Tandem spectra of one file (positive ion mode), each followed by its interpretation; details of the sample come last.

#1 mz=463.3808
(85.1024) 3 C6H13+
(111.1169) 6 C8H15+
(125.0600) 2 C7H9O2+
(127.0786) 8
(139.0774) 21 C8H11O2+
(177.0888) 5
(198.0121) 3
(230.2703) 3
(301.3126) 4 C19H41O2+
(319.2994) 4 C22H39O+
(341.3006) 3
(345.3210) 3
(347.3352) 6 C24H43O+
(417.3710) 7 C28H49O2+ (loss of CH2O2)
(427.3604) 4 C29H47O2+ (loss of 2 H2O)
(445.3699) 22 C29H49O3+ (loss of H2O)
(446.3788) 6
(463.3796) 100 C29H51O4+ precursor
-> Ion formula probably C29H51O4+. Eluted at 714 s.
Chance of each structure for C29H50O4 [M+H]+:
0.10 Alpha-Tocospiro A, CC(=O)C1(O)C(C)=C(C)C(=O)C12CCC(C)(CCCC(C)CCCC(C)CCCC(C)C)O2
0.08 CC(C)CCCC(C)C1CCC2C3CCC4(O)CC(O)C(CC(=O)O)CC4(C)C3CCC12C
0.05 CC1=C2CCC(C)(CCCC(C)CCCC(C)CCCC(C)C)OC23OC3(C)C(C)(O)C1=O
0.05 CC(CCCC(C)(C)O)C1CCC2C3CCC4CC(C(O)C(=O)O)CCC4(C)C3CCC12C
0.72 not listed

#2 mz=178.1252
(94.8999) 5
(110.0744) 6
(119.0490) 14 C8H7O+ (loss of C3H9N)
(138.0987) 7
(178.1244) 100 C11H16NO+ precursor
-> Composition C11H16NO+; not identified further. A better scan would help confirm this. Eluted at 715 s.

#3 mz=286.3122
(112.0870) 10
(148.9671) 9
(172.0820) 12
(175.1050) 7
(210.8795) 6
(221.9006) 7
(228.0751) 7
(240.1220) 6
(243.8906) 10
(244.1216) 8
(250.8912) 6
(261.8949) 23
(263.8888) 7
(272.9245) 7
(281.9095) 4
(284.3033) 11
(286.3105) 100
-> Ion formula probably C18H40NO+. A better scan would help confirm this. Eluted at 722 s.

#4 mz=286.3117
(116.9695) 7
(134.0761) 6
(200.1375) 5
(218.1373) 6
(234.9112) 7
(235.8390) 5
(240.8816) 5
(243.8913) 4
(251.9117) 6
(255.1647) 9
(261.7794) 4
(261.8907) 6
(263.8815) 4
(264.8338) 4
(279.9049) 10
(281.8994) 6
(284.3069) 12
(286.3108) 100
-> Ion formula probably C18H40NO+. A better scan would help confirm this. Eluted at 724 s.

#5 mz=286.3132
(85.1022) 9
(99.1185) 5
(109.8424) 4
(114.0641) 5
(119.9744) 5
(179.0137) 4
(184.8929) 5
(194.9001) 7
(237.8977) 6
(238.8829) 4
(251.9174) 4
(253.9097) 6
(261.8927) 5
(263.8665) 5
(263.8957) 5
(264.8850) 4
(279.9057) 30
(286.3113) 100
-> Ion formula probably C18H40NO+. A better scan would help confirm this. Eluted at 725 s.

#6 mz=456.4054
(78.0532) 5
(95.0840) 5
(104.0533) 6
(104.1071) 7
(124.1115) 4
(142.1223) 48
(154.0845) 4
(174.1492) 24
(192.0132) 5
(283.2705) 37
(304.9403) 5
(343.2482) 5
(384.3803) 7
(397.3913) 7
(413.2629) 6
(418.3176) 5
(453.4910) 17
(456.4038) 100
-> Ion formula probably C27H54NO4+. Eluted at 726 s.

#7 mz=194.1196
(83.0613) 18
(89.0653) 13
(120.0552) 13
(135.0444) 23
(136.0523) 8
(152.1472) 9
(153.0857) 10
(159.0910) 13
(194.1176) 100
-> Composition C11H16NO2+; not identified further. A better scan would help confirm this. Eluted at 727 s.

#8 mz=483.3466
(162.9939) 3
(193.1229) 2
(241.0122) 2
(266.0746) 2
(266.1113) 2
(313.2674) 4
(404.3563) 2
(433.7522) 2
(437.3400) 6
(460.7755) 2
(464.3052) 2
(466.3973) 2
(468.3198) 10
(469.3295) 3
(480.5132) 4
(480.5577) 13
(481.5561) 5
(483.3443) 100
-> Ion formula probably C31H47O4+. A better scan would help confirm this. Eluted at 728 s.

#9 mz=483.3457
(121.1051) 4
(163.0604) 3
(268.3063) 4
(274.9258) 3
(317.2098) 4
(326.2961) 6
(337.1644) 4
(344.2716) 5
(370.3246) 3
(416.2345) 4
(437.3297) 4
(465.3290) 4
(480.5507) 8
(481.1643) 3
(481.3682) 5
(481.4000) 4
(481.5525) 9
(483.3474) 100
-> Ion formula probably C31H47O4+. A better scan would help confirm this. Eluted at 730 s.

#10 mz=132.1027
(86.0961) 100 C5H12N+ (loss of CH2O2)
(87.0971) 6
(97.0105) 2
(132.1018) 95 C6H14NO2+ precursor
-> [M+H]+ of C6H13NO2; a weak lead is Leucine, CC(C)CC(N)C(=O)O or something close to it. Class: Carboxylic acids and derivatives. A better scan would help confirm this. Eluted at 730 s.
Chance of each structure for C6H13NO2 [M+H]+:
0.60 Leucine, CC(C)CC(N)C(=O)O
0.05 Isoleucine, CCC(C)C(N)C(=O)O
0.35 not listed

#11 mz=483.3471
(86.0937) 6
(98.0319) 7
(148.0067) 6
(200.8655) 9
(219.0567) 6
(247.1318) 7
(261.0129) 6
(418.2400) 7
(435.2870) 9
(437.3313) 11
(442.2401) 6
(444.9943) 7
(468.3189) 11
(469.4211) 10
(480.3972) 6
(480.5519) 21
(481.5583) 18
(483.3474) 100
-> Ion formula probably C31H47O4+. A better scan would help confirm this. Eluted at 731 s.

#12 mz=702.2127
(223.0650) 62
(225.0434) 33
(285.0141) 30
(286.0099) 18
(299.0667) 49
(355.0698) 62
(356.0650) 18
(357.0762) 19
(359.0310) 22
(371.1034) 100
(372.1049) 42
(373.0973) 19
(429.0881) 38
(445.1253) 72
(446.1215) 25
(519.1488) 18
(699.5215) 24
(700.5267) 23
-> Likely siloxane background ion. A better scan would help confirm this. Eluted at 733 s.

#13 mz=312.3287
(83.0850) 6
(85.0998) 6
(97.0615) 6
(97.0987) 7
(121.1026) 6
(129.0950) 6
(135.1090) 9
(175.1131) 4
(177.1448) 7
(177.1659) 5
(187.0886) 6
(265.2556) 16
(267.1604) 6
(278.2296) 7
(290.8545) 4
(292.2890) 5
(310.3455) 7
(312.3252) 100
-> Ion formula probably C20H42NO+. A better scan would help confirm this. Eluted at 737 s.

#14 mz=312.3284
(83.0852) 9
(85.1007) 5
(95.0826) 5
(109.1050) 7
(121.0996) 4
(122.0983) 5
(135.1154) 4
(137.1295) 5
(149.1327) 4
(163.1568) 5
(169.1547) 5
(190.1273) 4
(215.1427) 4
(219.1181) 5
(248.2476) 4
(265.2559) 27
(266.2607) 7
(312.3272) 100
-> Ion formula probably C20H42NO+. A better scan would help confirm this. Eluted at 738 s.

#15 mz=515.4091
(125.0984) 13
(142.9381) 27
(149.1348) 14 C11H17+
(261.2193) 18 C18H29O+
(263.1999) 22 C17H27O2+
(279.2270) 13
(289.2256) 13
(301.2586) 20
(319.2336) 20
(319.2667) 100 C21H35O2+
(320.2676) 39
(391.2842) 20 C24H39O4+
(441.3461) 18
(459.3494) 55 C29H47O4+ (loss of C4H8)
(460.3507) 21
(499.8796) 13
(513.3922) 13
(515.4125) 50 C33H55O4+ precursor
-> Ion formula probably C33H55O4+. A better scan would help confirm this. Eluted at 738 s.

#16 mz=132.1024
(86.0961) 82 C5H12N+ (loss of CH2O2)
(87.0981) 6
(120.0246) 3
(121.9651) 3
(132.1027) 100 C6H14NO2+ precursor
-> [M+H]+ of C6H13NO2; probably Leucine, CC(C)CC(N)C(=O)O or a near isomer. Class: Carboxylic acids and derivatives. Eluted at 741 s.
Chance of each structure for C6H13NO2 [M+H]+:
0.71 Leucine, CC(C)CC(N)C(=O)O
0.05 Isoleucine, CCC(C)C(N)C(=O)O
0.24 not listed

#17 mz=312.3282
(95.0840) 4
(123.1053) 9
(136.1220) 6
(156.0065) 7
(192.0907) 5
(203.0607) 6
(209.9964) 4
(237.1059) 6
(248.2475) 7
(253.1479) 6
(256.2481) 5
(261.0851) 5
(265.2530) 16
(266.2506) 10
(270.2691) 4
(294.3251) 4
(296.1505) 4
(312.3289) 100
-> Ion formula probably C20H42NO+. A better scan would help confirm this. Eluted at 741 s.

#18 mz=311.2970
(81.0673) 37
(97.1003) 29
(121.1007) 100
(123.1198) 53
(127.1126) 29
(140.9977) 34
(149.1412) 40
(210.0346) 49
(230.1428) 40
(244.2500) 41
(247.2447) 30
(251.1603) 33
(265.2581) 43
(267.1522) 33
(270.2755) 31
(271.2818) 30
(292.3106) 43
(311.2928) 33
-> A weak lead: FA 18:1 ethyl ester, C20H38O2, [M+H]+. Some main peaks are unassigned, so the spectrum may be mixed. Eluted at 743 s.

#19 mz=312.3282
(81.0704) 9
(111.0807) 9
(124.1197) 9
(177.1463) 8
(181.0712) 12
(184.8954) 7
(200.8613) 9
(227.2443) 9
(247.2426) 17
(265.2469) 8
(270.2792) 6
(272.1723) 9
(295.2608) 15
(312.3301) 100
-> Ion formula probably C20H42NO+. A better scan would help confirm this. Eluted at 746 s.

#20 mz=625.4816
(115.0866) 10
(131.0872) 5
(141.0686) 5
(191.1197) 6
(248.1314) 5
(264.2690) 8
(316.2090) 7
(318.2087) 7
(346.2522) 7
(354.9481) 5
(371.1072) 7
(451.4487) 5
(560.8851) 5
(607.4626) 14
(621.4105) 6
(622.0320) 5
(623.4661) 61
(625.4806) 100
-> Ion formula probably C38H66NaO5+. Another ion of the same compound would help confirm this. Eluted at 746 s.

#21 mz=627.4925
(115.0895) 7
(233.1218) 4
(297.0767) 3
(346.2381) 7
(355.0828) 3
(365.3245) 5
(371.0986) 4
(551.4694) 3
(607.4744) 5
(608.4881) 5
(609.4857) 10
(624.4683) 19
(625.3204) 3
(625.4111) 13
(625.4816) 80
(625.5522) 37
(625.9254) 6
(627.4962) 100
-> Ion formula probably C40H67O5+. A better scan would help confirm this. Eluted at 747 s.

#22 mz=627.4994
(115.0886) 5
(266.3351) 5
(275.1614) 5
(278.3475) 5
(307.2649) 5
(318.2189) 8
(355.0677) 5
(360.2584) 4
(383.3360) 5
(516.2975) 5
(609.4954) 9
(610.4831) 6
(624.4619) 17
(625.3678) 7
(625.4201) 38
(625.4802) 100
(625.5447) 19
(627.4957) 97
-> Ion formula probably C38H68NaO5+. Another ion of the same compound would help confirm this. Eluted at 748 s.

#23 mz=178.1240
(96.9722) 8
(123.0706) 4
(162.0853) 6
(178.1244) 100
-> Ion formula probably C11H16NO+. A better scan would help confirm this. Eluted at 749 s.

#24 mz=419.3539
(123.0814) 5 C8H11O+
(125.0560) 4
(141.0525) 11
(149.0249) 4
(151.0743) 7 C9H11O2+
(153.0306) 7
(153.0561) 100 C8H9O3+
(153.1457) 3
(158.1072) 5
(253.0182) 4
(321.1484) 4
(365.2013) 4
(417.3184) 3
(417.3914) 4
(419.3560) 48 C27H47O3+ precursor
-> Ion formula probably C27H47O3+. A better scan would help confirm this. Eluted at 749 s.

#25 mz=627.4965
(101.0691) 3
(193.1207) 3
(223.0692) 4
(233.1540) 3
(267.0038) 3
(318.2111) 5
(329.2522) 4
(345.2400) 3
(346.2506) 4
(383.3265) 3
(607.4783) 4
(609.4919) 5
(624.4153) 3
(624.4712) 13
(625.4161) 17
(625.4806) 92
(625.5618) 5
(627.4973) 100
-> Ion formula probably C38H68NaO5+. Another ion of the same compound would help confirm this. Eluted at 750 s.

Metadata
Organism or sample type: Mus musculus
Acquired on: maXis
Study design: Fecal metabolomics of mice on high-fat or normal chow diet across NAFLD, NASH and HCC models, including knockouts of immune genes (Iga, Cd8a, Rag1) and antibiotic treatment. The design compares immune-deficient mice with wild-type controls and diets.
Sample metadata: strain: C57Bl/6; treatment: high-fat diet; material: feces; antibiotics: none; method: reverse phase C18, ESI positive, maXis Impact HD; time: 11 months; extract: ethanol-water (9:1); health: SI, NASH, obese
Title: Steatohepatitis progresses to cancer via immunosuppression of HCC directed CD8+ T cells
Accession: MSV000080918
